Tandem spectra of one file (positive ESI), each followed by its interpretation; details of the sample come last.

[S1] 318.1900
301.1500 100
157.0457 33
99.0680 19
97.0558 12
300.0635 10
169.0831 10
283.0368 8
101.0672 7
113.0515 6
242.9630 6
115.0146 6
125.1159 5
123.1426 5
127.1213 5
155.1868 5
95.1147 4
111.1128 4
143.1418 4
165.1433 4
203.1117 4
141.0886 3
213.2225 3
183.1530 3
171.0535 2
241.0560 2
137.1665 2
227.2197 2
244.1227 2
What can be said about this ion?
Ion formula C15H28NO6+; adduct and structure open. This scan alone may not settle the call. Retention 719 s.

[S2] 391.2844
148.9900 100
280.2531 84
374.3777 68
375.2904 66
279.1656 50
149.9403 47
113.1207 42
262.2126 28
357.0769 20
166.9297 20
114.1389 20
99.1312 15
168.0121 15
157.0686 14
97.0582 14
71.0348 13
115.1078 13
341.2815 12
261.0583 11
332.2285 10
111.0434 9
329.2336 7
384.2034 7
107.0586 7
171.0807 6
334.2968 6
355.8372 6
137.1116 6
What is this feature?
Tentative composition C24H39O4+. Some main peaks are unassigned, so the spectrum may be mixed. Retention 765 s.

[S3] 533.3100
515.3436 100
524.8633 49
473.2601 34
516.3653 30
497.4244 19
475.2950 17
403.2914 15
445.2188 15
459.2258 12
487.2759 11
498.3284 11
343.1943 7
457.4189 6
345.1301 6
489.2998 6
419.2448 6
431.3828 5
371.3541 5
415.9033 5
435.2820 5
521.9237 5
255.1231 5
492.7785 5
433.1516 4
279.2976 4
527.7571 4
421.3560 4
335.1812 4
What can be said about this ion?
Tentative composition C30H45O8+. This scan alone may not settle the call. Retention 769 s.

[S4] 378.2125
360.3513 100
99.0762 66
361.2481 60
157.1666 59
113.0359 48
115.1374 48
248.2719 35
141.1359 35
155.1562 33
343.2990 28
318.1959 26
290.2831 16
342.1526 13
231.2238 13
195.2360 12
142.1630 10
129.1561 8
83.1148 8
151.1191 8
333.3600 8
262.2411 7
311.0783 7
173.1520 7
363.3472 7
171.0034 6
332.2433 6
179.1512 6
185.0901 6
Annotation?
Tentative composition C17H32NO8+. This scan alone may not settle the call. Some main peaks are unassigned, so the spectrum may be mixed. Retention 760 s.

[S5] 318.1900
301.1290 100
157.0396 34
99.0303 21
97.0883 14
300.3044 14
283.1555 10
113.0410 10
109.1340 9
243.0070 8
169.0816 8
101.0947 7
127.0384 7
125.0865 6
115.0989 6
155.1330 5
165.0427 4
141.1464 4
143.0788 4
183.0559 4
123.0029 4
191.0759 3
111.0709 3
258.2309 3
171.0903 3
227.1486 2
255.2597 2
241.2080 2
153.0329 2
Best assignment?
Ion formula C15H28NO6+; adduct and structure open. This scan alone may not settle the call. Some main peaks are unassigned, so the spectrum may be mixed. Retention 804 s.

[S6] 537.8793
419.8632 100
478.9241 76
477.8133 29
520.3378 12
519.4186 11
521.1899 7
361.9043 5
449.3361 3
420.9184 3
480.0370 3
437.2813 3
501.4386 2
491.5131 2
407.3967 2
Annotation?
Likely inorganic or metal-containing ion. Retention 786 s.

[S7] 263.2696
132.1384 100 C7H18NO+
104.9923 8
245.1538 6
245.2257 4
137.0961 3
123.0806 3
217.1593 3
245.1180 2
109.1012 2
245.1899 2
203.1068 2
175.1116 2
205.0849 2
123.1168 2
146.1542 2
221.1174 2
121.1008 2
205.1221 2
109.0648 2
151.0754 2
217.1221 1
133.1010 1
151.1122 1
227.1413 1
119.0852 1
135.0801 1
135.1170 1
113.0600 1
Which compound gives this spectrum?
Tentative composition C14H35N2O2+. Retention 765 s.

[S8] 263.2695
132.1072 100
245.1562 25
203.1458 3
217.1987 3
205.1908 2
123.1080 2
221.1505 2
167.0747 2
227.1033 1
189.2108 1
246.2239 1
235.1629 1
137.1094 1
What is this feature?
Tentative composition C14H35N2O2+. This scan alone may not settle the call. Some main peaks are unassigned, so the spectrum may be mixed. Retention 791 s.

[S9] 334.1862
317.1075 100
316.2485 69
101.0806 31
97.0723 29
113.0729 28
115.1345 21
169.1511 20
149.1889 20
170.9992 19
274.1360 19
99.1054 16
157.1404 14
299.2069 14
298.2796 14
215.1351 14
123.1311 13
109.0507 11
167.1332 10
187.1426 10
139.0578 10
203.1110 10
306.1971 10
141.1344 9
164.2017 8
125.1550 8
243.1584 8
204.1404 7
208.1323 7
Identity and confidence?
Low-mass fragments fit 109.0507 C4H5N4+. Retention 803 s.

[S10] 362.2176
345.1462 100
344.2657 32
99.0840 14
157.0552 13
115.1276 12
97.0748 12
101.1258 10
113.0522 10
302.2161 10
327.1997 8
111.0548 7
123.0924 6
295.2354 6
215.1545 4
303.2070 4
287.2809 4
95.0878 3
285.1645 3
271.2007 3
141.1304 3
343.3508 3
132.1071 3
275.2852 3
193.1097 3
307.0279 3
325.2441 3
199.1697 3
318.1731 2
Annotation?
Ion formula C17H32NO7+; adduct and structure open. This scan alone may not settle the call. Retention 775 s.

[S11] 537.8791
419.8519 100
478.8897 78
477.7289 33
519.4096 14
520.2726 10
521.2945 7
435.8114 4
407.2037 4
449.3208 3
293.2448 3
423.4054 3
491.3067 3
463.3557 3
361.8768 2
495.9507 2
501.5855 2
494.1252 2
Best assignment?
Likely inorganic or metal-containing ion. Retention 721 s.

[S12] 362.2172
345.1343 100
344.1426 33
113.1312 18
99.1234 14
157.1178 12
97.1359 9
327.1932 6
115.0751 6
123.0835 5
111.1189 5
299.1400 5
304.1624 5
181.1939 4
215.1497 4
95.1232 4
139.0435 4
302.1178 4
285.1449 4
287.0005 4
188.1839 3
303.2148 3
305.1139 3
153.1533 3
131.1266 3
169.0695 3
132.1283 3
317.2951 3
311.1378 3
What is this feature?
Ion formula C17H32NO7+; adduct and structure open. This scan alone may not settle the call. Retention 714 s.

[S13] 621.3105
565.2828 100 C30H47O6P2+
509.2385 30 C30H39O3P2+
335.2077 15
271.2227 12
241.2092 8
279.1873 4
215.1775 3
453.1544 3
433.1778 2
243.1801 2
159.0667 1
Which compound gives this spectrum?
C33H51O7P2+; most likely C33H50O7P2 as [M+H]+. No structure assigned. This scan alone may not settle the call. Retention 744 s.
Structure candidates for C33H50O7P2 [M+H]+, most likely first: CC(C)(C)c1ccc(OP2OCC3(CO2)COP(=O)(Oc2ccc(C(C)(C)C)cc2C(C)(C)C)OC3)c(C(C)(C)C)c1, p=29%; CC(C)(C)c1ccc(OP2(=O)OCC3(CO2)COP(=O)(c2ccc(C(C)(C)C)cc2C(C)(C)C)OC3)c(C(C)(C)C)c1 (in silico), p=3%; other, p=68%

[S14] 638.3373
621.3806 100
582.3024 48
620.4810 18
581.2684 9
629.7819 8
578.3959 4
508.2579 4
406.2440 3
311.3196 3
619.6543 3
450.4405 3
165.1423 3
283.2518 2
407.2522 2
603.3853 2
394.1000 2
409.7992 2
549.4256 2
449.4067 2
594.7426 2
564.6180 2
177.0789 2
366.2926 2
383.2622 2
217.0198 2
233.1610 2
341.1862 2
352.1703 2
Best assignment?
Tentative composition C33H54NO7P2+. This ion alone may not settle the call. Some main peaks are unassigned, so the spectrum may be mixed. Retention 745 s.

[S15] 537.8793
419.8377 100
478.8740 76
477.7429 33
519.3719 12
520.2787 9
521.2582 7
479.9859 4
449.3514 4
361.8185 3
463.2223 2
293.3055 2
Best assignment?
Likely inorganic or metal-containing ion. This scan alone may not settle the call. Retention 761 s.

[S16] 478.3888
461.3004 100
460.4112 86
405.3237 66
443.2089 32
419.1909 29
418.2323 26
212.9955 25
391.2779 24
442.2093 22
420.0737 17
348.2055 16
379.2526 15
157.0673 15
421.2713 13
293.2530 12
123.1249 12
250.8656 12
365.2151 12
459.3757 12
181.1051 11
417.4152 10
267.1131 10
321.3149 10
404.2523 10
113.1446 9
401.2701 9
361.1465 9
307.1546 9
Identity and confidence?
Tentative composition C29H52NO4+. This scan alone may not settle the call. Some main peaks are unassigned, so the spectrum may be mixed. Retention 711 s.

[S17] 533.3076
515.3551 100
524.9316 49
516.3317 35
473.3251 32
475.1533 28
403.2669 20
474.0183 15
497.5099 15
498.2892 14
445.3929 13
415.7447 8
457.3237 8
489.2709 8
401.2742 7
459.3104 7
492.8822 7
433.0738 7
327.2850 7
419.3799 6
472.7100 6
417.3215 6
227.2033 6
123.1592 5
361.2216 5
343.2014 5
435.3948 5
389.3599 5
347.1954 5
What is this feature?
Tentative composition C28H46NaO8+. This scan alone may not settle the call. Retention 792 s.

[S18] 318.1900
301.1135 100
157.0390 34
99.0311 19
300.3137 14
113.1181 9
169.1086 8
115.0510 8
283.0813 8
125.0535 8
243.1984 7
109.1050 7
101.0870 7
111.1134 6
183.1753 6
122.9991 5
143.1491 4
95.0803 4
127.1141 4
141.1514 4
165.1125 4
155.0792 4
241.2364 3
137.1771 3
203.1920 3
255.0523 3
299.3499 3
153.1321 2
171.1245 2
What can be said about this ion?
Ion formula C15H28NO6+; adduct and structure open. This scan alone may not settle the call. Some main peaks are unassigned, so the spectrum may be mixed. Retention 749 s.

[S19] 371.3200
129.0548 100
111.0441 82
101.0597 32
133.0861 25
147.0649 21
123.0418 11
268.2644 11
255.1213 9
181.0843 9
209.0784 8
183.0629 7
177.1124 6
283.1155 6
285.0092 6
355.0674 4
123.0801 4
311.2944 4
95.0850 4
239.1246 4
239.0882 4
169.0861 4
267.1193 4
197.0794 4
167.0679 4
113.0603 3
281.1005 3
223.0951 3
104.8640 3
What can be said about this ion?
Likely siloxane background ion. This scan alone may not settle the call. Retention 730 s.

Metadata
Acquired on: LTQ Velos ETD
Sample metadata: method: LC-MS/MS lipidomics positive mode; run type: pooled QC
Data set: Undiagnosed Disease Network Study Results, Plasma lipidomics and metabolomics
